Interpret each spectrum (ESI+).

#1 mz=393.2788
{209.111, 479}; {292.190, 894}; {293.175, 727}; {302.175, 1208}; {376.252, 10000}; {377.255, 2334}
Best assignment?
Tentative formulas, best first: C19H41N2O4S+ (36% of fragment height). If C19H41N2O4S+: fragment formulas: 376.252 C19H38NO4S+, 209.111 C11H17N2S+. Neutral losses: NH3 to 376.252. Eluted at 4.4 min.

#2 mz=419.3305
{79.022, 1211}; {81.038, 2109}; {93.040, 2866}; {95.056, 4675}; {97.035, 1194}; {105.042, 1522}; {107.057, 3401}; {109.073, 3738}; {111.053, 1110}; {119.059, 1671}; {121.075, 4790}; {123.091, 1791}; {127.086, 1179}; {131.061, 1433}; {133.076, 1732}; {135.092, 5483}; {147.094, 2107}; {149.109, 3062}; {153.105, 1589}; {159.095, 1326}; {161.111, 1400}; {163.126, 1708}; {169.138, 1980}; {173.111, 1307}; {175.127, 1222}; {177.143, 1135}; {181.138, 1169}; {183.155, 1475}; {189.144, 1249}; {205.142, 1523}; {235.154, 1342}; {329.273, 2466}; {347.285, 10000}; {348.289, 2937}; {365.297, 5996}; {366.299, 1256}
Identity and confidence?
Neutral losses: 3 H2O to 365.297. Low-mass fragments fit 131.061 C8H7N2+, 123.091 C7H11N2+. Eluted at 4.3 min.

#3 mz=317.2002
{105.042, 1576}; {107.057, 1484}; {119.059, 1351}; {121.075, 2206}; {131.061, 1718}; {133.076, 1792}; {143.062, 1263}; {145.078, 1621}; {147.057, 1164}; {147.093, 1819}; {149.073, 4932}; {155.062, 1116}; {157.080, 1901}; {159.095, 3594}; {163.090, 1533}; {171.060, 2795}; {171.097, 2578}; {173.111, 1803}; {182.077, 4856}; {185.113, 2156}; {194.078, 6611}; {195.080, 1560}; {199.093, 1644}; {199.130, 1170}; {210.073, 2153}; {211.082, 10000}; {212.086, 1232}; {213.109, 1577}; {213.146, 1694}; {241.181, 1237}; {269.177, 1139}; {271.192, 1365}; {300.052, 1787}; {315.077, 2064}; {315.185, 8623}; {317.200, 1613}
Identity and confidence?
Low-mass fragments fit 131.061 C8H7N2+, 121.075 C7H9N2+. Eluted at 4.3 min.

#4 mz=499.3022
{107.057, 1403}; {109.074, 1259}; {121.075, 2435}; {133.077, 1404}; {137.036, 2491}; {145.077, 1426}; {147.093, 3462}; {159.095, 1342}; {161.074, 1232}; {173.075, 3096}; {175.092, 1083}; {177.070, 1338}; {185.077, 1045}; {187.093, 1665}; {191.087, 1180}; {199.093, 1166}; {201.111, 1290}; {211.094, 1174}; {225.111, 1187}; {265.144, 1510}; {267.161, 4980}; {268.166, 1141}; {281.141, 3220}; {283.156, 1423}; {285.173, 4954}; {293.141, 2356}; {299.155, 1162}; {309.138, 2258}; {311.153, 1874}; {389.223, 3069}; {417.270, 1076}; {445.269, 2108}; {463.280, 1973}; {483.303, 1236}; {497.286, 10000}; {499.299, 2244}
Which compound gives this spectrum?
Neutral losses: 2 H2O to 463.280, 3 H2O to 445.269. Eluted at 4.3 min.

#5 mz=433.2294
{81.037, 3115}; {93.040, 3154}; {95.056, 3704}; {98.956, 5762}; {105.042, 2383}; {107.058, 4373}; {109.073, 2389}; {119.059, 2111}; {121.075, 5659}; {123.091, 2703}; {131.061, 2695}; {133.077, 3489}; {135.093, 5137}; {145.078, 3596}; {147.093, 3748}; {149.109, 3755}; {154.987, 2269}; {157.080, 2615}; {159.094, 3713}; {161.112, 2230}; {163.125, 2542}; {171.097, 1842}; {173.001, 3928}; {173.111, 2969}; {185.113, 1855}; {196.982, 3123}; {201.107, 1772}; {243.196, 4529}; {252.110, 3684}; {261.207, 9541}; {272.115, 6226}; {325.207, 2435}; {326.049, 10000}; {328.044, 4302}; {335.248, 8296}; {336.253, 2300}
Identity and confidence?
Low-mass fragments fit 123.091 C7H11N2+, 121.075 C7H9N2+. Eluted at 4.3 min.

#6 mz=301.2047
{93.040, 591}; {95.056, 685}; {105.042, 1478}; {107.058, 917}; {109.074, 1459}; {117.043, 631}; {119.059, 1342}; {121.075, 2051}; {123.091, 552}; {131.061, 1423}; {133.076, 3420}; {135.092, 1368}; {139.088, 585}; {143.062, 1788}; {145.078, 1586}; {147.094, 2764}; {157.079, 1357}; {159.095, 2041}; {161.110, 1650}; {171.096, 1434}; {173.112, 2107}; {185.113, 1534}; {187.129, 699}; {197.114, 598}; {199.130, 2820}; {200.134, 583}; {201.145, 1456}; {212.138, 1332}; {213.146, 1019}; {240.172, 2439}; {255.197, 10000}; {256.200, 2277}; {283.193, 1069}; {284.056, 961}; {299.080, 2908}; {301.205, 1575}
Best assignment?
Neutral losses: H2O to 283.193. Low-mass fragments fit 123.091 C7H11N2+. Eluted at 4.6 min.

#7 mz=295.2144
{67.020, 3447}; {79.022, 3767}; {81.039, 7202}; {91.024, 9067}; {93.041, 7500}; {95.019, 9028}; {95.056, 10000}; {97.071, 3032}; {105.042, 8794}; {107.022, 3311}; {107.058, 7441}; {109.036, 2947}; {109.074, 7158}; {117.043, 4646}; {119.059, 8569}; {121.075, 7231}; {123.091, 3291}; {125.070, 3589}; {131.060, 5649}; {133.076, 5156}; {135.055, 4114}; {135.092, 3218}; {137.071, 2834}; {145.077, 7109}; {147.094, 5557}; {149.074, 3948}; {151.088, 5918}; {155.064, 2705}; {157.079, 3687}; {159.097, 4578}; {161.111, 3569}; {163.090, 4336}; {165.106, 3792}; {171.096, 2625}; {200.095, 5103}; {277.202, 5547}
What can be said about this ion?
Low-mass fragments fit 131.060 C8H7N2+. Eluted at 4.5 min.

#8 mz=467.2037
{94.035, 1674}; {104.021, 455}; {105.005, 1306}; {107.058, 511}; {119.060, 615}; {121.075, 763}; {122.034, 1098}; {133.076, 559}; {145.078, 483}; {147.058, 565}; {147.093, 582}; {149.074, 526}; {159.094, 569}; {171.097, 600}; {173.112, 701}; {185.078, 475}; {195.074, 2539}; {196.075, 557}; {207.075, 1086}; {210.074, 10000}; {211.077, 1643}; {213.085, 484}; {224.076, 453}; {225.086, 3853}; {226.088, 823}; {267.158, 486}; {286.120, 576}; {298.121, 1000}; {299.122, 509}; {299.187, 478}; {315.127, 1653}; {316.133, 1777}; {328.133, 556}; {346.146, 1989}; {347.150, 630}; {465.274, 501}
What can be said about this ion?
Low-mass fragments fit 122.034 C5H4N3O+, 119.060 C7H7N2+. Eluted at 4.4 min.

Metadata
Organism: Agaricus albolutescens
Instrument: impact HD
Sample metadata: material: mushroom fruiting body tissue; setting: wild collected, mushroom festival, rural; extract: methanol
Dataset: Mount Pisgah Mushrooms 2019 Samples
Accession: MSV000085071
